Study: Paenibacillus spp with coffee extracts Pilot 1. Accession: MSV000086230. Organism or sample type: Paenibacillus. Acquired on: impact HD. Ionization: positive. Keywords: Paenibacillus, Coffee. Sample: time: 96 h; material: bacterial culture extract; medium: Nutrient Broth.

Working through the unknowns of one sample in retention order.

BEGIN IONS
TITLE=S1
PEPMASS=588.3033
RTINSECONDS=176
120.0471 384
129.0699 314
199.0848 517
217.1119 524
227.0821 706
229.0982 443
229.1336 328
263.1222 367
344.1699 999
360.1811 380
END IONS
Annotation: No confident formula. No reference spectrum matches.

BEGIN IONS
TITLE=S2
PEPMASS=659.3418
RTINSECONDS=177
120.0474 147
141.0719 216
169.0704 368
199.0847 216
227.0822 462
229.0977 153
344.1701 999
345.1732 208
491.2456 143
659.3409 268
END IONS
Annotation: Ion formula probably C32H47N6O9+. The call may need more than this one scan. (p = 0.77).
Structure candidates for C32H46N6O9 [M+H]+, most likely first: CC(N)C(=O)N1CCCC1C(=O)NC(Cc1ccccc1)C(=O)N1CCCC1C(=O)NC(CCC(=O)O)C(=O)NC(C(=O)O)C(C)C (in silico): 17%; not listed: 83%
Peak formulas, by exact mass: 659.3409 = C32H47N6O9+ (precursor); 491.2456 = C19H35N6O9+; 229.0977 = C13H13N2O2+; 227.0822 = C13H11N2O2+; 169.0704 = C5H13O6+

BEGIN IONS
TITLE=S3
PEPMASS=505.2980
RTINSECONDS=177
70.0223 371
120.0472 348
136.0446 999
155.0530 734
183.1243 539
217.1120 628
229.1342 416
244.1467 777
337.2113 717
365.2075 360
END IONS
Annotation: No confident formula. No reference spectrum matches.

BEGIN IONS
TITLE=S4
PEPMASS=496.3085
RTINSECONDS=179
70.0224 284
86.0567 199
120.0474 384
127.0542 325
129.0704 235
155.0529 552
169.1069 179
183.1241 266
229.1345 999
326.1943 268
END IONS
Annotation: By mass alone: 127.0542 C10H7+. No confident formula. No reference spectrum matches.

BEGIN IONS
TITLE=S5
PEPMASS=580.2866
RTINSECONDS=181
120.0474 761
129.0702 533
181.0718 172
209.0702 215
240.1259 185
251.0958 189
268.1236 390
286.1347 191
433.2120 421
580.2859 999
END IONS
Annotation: No confident formula. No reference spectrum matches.

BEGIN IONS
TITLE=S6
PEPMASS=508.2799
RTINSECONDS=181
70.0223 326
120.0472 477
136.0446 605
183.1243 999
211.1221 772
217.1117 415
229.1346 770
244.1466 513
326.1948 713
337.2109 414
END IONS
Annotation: No confident formula. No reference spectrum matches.

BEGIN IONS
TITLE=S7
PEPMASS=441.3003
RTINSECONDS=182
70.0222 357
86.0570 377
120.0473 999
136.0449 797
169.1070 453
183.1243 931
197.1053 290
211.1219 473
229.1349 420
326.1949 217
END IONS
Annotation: No confident formula. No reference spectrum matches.

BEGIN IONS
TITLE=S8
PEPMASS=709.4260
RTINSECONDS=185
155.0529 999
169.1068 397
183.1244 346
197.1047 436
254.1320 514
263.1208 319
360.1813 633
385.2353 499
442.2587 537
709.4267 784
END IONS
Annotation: No confident formula. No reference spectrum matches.

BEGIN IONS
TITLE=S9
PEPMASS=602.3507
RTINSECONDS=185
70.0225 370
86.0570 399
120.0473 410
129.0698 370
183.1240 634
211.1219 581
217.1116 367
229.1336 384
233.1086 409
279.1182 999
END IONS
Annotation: No confident formula. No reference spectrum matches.

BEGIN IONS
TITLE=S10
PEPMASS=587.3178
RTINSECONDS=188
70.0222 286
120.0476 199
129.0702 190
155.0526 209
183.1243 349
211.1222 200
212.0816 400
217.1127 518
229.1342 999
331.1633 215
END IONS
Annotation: No confident formula. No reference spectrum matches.

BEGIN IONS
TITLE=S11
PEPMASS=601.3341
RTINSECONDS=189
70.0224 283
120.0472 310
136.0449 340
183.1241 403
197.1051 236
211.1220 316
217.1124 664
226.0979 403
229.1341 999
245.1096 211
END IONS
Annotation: No confident formula. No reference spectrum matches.

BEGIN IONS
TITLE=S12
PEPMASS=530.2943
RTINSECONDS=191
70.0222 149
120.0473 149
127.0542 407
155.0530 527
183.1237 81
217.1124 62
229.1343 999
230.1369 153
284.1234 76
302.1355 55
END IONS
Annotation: By mass alone: 127.0542 C10H7+. No confident formula. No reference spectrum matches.

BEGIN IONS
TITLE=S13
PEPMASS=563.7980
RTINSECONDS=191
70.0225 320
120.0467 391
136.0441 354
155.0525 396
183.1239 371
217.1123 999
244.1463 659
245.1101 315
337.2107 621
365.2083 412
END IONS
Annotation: No confident formula. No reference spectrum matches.

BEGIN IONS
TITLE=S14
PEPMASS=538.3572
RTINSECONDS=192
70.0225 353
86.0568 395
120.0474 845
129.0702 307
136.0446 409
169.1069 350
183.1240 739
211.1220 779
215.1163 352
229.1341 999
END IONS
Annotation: No confident formula. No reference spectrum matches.

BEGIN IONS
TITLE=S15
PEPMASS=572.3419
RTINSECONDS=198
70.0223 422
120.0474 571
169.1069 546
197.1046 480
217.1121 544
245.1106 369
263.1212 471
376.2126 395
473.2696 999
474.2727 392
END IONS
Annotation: No confident formula. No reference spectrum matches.

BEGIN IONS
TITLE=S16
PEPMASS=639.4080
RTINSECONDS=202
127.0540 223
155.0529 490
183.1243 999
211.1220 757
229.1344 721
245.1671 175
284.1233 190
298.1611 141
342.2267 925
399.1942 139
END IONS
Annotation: By mass alone: 127.0540 C10H7+. No confident formula. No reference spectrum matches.

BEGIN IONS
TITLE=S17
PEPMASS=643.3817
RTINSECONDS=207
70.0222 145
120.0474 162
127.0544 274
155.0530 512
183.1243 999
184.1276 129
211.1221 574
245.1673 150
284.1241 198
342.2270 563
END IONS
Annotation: By mass alone: 127.0544 C10H7+. No confident formula. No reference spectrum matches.

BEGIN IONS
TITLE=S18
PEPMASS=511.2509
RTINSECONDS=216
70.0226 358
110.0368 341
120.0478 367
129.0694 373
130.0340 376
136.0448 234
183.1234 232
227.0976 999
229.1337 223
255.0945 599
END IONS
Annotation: No confident formula. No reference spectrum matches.

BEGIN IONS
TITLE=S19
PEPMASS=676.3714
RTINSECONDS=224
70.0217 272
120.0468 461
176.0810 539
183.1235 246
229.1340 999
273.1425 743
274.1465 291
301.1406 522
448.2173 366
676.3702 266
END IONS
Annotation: No confident formula. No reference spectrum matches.

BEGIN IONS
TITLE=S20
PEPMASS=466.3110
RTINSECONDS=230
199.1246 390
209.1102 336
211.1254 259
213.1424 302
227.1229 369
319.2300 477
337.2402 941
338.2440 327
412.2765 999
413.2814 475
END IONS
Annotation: Losses from the precursor: 3 H2O to 412.2765. No confident formula. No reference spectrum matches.

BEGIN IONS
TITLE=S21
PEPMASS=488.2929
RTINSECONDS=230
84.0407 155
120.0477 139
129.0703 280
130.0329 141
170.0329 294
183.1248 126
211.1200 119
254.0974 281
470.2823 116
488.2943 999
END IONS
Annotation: Losses from the precursor: H2O to 470.2823. No confident formula. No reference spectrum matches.

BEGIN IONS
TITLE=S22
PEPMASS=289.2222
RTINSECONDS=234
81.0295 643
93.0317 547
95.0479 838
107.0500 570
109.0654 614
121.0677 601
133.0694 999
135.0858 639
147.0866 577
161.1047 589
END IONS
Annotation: No confident formula. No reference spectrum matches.

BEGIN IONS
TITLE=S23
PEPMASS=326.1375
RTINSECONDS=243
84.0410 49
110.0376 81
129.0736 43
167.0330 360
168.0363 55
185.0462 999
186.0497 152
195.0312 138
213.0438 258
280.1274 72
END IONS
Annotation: Ion formula probably C19H20NO4+. A better scan would help confirm this. (p = 0.71).
Peak formulas, by exact mass: 185.0462 = C11H7NO2+•; 167.0330 = C8H7O4+

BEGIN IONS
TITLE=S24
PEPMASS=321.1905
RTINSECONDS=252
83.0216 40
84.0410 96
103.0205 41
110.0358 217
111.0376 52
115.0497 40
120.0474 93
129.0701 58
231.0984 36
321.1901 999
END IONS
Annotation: By mass alone: 115.0497 C4H7N2O2+. No confident formula. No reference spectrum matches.

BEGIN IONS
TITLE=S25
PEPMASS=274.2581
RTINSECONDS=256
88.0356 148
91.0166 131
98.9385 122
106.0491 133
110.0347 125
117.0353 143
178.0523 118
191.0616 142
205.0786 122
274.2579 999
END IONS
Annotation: No confident formula. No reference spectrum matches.

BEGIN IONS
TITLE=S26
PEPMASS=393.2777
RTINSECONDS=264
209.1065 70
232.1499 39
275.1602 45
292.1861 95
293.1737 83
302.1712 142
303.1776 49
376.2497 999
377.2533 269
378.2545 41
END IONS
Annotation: Losses from the precursor: NH3 to 376.2497. Formula candidates: C19H41N2O4S+ (54% of fragment height); C22H37N2O4+ (40% of fragment height). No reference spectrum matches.

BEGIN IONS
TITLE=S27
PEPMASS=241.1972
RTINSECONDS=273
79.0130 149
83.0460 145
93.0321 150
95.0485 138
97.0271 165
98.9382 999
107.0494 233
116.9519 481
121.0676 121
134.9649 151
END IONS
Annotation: No confident formula. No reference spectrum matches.

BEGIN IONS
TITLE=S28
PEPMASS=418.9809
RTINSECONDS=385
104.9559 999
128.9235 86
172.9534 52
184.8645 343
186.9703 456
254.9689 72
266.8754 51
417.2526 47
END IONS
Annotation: Likely inorganic or metal-containing ion. (p = 0.80)

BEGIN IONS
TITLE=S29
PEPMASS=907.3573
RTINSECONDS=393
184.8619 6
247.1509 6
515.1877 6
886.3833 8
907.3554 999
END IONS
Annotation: Ion formula probably C42H60NaO20+. A better scan would help confirm this.

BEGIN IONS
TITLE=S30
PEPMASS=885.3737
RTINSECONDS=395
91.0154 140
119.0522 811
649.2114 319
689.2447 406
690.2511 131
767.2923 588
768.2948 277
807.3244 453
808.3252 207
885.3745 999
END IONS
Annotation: Ion formula probably C42H61O20+. Another ion of the same compound would help confirm this. (p = 0.69).
Peak formulas, by exact mass: 885.3745 = C42H61O20+ (precursor); 807.3244 = C36H55O20+ (loss of C6H6); 767.2923 = C40H47O15+; 690.2511 = C34H42O15+•; 649.2114 = C31H37O15+

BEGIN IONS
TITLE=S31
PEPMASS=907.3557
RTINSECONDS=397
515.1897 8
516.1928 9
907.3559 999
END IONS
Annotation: Ion formula probably C42H60NaO20+. A better scan would help confirm this.

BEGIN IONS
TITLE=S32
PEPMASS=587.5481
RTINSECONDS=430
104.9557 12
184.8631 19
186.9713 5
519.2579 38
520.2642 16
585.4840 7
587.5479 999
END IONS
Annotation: Likely inorganic or metal-containing ion. A better scan would help confirm this. (p = 0.78)

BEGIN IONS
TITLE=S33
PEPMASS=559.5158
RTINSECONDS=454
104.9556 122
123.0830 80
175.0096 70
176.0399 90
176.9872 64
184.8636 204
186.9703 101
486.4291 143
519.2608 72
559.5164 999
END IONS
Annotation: Likely inorganic or metal-containing ion. A better scan would help confirm this. (p = 0.78)

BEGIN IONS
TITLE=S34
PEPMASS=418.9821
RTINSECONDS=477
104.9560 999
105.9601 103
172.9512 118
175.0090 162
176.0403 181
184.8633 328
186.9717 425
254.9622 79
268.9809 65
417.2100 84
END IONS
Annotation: Likely inorganic or metal-containing ion. (p = 0.80)
